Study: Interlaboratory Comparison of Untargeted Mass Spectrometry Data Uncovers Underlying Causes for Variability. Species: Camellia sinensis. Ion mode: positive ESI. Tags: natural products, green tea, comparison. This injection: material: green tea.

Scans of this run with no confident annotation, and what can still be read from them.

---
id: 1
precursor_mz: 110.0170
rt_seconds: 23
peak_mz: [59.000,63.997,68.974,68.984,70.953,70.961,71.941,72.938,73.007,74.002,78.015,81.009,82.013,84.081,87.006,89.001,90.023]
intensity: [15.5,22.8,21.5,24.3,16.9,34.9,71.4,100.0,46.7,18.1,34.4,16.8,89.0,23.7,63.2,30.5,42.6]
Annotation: Likely inorganic or metal-containing ion. This scan alone may not settle the call. Estimated probability 0.78.

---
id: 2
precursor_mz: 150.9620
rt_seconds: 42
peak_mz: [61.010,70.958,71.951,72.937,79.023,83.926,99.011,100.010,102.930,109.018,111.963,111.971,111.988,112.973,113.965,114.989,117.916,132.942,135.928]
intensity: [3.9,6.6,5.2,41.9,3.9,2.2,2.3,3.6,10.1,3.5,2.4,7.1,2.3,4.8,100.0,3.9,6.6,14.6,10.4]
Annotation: Likely inorganic or metal-containing ion. Estimated probability 0.80.

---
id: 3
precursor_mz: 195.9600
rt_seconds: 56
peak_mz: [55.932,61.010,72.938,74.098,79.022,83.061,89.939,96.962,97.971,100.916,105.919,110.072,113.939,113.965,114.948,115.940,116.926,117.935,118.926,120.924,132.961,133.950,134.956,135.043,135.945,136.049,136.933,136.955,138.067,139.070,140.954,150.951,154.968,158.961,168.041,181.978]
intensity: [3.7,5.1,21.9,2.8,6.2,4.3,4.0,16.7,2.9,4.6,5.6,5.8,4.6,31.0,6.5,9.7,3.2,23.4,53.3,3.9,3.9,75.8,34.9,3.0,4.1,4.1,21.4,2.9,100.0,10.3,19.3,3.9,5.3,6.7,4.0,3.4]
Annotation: Likely inorganic or metal-containing ion. Estimated probability 0.80.

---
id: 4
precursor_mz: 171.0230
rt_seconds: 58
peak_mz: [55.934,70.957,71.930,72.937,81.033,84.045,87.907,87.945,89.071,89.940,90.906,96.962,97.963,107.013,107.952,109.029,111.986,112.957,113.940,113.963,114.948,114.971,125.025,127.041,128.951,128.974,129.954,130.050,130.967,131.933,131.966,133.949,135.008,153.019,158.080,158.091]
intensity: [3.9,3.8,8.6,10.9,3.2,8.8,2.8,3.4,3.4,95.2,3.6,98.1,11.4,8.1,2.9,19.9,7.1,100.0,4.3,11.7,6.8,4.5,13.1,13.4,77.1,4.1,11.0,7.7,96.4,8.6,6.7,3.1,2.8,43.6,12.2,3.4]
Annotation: Likely inorganic or metal-containing ion. Estimated probability 0.80.

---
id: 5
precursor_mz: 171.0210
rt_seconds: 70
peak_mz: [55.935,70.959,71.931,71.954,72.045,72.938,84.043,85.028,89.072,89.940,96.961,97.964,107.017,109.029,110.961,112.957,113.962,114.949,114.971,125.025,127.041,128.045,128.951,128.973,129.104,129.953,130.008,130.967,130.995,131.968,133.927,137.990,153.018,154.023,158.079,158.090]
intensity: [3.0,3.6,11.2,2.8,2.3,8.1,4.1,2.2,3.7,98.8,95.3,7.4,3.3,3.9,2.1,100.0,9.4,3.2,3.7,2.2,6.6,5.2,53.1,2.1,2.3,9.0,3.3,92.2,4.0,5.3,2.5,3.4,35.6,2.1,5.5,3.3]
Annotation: Likely inorganic or metal-containing ion. Estimated probability 0.80.

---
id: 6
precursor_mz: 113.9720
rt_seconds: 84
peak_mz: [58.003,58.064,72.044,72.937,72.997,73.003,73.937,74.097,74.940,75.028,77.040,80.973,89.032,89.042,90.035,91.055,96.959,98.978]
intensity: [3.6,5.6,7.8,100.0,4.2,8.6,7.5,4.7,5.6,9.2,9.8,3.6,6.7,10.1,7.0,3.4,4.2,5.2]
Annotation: Likely inorganic or metal-containing ion. This scan alone may not settle the call. Estimated probability 0.78.

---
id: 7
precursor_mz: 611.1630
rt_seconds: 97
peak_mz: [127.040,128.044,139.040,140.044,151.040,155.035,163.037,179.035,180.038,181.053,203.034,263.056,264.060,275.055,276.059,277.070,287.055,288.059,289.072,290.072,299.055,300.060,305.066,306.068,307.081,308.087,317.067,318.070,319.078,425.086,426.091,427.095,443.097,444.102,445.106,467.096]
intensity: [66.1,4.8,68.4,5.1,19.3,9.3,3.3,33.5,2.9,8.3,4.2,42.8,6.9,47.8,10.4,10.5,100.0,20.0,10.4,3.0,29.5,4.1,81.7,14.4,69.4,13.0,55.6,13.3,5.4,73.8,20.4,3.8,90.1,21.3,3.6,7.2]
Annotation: Best ion formula, uncertain: C27H31O16+. This scan alone may not settle the call. Estimated probability 0.88.
Peak formulas, by exact mass: 467.096 C24H19O10+; 443.097 C22H19O10+; 317.067 C16H13O7+; 307.081 C15H15O7+; 305.066 C15H13O7+; 299.055 C16H11O6+; 289.072 C15H13O6+; 287.055 C15H11O6+; 277.070 C14H13O6+; 275.055 C14H11O6+; 263.056 C13H11O6+; 203.034 C11H7O4+; 179.035 C9H7O4+; 155.035 C7H7O4+; 151.040 C8H7O3+; 139.040 C7H7O3+; 127.040 C6H7O3+

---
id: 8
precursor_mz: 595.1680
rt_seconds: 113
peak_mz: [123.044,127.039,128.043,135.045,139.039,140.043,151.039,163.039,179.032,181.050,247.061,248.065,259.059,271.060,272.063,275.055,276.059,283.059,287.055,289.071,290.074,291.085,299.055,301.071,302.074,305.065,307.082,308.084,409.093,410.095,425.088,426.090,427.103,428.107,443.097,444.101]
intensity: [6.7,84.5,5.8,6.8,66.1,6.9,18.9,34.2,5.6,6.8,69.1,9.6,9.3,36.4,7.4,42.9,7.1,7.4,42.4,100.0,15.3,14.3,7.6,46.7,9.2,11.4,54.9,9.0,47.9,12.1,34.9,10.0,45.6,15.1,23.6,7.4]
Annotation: Best ion formula, uncertain: C27H31O15+. This scan alone may not settle the call. Estimated probability 0.81.
Peak formulas, by exact mass: 443.097 C22H19O10+; 427.103 C22H19O9+; 307.082 C15H15O7+; 305.065 C15H13O7+; 301.071 C16H13O6+; 299.055 C16H11O6+; 291.085 C15H15O6+; 289.071 C15H13O6+; 287.055 C15H11O6+; 283.059 C16H11O5+; 275.055 C14H11O6+; 271.060 C15H11O5+; 259.059 C14H11O5+; 247.061 C13H11O5+; 181.050 C9H9O4+; 179.032 C9H7O4+; 163.039 C9H7O3+; 151.039 C8H7O3+; 139.039 C7H7O3+; 135.045 C8H7O2+; 127.039 C6H7O3+; 123.044 C7H7O2+
Chance of each structure for C27H31O15 [M]+: Cyanidin-3-O-rutinoside, CC1OC(OCC2OC(Oc3cc4c(O)cc(O)cc4[o+]c3-c3ccc(O)c(O)c3)C(O)C(O)C2O)C(O)C(O)C1O 0.24; not listed 0.76

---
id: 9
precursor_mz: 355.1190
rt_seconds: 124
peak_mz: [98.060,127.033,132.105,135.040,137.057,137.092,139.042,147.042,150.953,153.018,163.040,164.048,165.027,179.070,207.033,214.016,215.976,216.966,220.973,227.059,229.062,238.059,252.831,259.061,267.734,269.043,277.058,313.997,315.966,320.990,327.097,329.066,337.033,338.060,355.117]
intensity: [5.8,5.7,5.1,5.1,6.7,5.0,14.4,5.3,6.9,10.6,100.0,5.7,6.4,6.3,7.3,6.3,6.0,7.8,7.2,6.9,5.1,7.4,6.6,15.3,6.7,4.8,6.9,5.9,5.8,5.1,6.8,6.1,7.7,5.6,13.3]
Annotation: Best ion formula, uncertain: C20H19O6+. This scan alone may not settle the call. Estimated probability 0.82.
Peak formulas, by exact mass: 355.117 precursor; 269.043 C15H9O5+ (loss of C5H10O); 259.061 C14H11O5+ (loss of C6H8O); 179.070 C10H11O3+; 163.040 C9H7O3+; 153.018 C7H5O4+
Chance of each structure for C20H18O6 [M+H]+: COc1cc(C=CC(=O)CC(=O)C=Cc2ccc(O)c(O)c2)ccc1O 0.17; not listed 0.83

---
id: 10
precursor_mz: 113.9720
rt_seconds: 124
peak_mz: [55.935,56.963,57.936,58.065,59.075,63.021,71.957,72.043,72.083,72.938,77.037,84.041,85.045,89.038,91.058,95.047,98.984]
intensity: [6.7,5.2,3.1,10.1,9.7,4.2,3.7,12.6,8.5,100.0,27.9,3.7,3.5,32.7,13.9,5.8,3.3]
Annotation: Likely inorganic or metal-containing ion. This scan alone may not settle the call. Estimated probability 0.78.

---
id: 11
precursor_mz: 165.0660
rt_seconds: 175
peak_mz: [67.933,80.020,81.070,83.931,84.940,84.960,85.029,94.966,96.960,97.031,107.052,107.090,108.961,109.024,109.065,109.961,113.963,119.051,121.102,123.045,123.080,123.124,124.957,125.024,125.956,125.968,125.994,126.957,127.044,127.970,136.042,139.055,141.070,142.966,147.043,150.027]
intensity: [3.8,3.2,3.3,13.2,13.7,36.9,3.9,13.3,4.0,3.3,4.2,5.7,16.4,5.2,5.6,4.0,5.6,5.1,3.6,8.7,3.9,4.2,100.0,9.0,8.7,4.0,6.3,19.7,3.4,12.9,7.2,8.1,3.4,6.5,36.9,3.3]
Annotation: Likely inorganic or metal-containing ion. This scan alone may not settle the call. Estimated probability 0.78.

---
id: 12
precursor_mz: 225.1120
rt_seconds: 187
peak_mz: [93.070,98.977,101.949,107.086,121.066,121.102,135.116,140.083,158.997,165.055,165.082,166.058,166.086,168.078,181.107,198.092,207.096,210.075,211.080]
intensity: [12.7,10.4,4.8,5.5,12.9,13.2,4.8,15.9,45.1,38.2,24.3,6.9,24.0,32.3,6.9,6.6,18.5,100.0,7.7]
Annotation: C12H17O4+; most likely C12H16O4 as [M+H]+. No structure assigned.

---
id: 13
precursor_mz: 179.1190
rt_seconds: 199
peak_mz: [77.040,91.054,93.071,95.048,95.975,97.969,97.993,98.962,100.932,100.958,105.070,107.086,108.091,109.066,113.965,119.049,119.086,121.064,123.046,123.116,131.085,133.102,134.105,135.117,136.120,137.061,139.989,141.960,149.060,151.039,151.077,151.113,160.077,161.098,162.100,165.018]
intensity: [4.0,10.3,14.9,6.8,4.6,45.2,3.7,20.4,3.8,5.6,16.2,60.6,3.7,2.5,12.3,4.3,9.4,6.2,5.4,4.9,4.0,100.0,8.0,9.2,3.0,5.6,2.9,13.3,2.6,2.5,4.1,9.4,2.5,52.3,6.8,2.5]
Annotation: Ion formula C10H15N2O+; adduct and structure open.

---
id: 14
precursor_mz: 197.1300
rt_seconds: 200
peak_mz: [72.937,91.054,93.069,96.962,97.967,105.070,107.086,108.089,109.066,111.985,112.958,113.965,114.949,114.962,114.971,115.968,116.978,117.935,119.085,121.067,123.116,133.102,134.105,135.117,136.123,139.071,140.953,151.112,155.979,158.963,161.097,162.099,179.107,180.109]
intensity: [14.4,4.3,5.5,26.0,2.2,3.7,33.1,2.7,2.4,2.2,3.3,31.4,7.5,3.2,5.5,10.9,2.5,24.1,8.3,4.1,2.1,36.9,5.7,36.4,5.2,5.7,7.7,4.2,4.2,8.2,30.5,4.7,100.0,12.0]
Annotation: Best ion formula, uncertain: C10H17N2O2+. Much of the strong signal is not assigned to this ion.

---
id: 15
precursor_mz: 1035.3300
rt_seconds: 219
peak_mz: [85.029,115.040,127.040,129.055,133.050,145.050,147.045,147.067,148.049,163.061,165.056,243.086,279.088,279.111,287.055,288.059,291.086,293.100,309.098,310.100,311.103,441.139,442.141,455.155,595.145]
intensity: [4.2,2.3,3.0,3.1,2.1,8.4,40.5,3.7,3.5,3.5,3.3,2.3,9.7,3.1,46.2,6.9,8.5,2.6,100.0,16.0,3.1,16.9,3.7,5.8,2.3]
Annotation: Best ion formula, uncertain: C48H59O25+. Estimated probability 0.65.
Peak formulas, by exact mass: 455.155 C21H27O11+; 441.139 C20H25O11+; 309.098 C15H17O7+; 291.086 C15H15O6+; 287.055 C15H11O6+; 279.088 C14H15O6+; 147.045 C9H7O2+; 145.050 C6H9O4+; 85.029 C4H5O2+
